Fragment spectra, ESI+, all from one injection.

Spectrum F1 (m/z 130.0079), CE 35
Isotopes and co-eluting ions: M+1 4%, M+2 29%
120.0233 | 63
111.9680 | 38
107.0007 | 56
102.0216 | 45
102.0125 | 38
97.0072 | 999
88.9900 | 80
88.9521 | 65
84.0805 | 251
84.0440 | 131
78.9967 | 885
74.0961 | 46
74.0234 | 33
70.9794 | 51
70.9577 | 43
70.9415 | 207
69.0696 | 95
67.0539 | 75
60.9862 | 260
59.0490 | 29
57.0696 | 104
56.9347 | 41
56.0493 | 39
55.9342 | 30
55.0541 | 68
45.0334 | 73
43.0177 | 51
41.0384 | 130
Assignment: No formula scored well. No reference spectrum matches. Retention time: 0.4 min.

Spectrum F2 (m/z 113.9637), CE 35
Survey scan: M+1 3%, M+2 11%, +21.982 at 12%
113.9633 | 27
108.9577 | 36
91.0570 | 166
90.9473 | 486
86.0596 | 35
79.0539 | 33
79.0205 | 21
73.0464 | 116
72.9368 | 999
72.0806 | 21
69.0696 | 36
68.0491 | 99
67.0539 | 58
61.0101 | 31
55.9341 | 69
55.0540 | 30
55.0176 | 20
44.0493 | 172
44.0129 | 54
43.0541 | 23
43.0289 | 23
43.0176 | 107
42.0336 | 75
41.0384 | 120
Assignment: No formula scored well. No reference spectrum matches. Retention time: 0.4 min.

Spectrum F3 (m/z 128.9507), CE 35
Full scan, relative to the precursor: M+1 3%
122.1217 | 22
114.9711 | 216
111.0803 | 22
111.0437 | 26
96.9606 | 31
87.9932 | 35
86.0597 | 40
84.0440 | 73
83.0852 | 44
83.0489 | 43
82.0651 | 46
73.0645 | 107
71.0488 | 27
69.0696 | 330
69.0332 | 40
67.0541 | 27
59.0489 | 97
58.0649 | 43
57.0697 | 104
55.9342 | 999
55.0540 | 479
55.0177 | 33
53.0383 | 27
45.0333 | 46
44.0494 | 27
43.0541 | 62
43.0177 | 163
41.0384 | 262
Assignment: Ion formula probably C2H3Cl2O2+. This spectrum alone may not be enough to confirm it. Some main peaks are unassigned, so the spectrum may be mixed. Retention time: 0.4 min.

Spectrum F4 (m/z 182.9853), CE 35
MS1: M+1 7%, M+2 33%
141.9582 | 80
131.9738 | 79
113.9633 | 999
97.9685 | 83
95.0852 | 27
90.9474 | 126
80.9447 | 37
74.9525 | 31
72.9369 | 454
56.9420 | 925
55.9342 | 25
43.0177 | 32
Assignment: Reads as inorganic or metal-containing ion. Retention time: 0.4 min.

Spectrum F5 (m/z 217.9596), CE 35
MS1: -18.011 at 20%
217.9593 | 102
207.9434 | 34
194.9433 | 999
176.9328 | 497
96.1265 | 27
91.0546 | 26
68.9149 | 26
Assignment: Likely salt cluster ion: C4H7NO3NaK2+. Retention time: 0.4 min.

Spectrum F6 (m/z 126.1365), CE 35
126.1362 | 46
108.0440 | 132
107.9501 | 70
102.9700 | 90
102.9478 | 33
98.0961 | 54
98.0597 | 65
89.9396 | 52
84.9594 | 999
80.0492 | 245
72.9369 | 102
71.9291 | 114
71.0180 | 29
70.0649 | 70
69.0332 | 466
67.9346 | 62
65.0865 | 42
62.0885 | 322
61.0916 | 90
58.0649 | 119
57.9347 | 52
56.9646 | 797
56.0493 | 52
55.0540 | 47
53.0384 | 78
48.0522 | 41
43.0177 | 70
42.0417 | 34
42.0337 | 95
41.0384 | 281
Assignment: No formula scored well. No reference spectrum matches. The spectrum may be mixed. Retention time: 0.4 min.

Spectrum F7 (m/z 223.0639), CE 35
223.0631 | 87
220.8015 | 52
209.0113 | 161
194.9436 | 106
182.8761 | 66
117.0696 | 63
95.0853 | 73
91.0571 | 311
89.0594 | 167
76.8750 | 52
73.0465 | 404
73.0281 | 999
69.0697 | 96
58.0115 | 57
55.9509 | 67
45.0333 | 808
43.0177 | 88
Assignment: No formula scored well. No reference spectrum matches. Retention time: 0.4 min.

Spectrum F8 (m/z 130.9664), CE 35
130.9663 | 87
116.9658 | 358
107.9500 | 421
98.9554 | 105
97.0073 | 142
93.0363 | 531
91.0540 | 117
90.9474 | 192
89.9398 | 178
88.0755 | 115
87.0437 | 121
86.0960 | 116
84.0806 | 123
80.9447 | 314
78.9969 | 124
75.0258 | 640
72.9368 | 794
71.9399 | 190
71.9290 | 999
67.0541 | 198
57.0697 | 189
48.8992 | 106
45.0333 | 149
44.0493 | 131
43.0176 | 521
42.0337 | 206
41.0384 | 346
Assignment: Likely iron adduct ion: FeC2H5NO2+. A better scan would help confirm this. Retention time: 0.4 min.

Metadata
Organism: Homo sapiens
MS platform: Thermo Orbitrap Fusion Lumos Tribrid
Method: reversed-phase positive
Material: bone marrow serum
Clinical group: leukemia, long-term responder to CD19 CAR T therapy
Treatment: CD19 CAR T cell therapy
Time: day 28 after CAR T infusion
Sample: sample source: Bone marrow serum
Data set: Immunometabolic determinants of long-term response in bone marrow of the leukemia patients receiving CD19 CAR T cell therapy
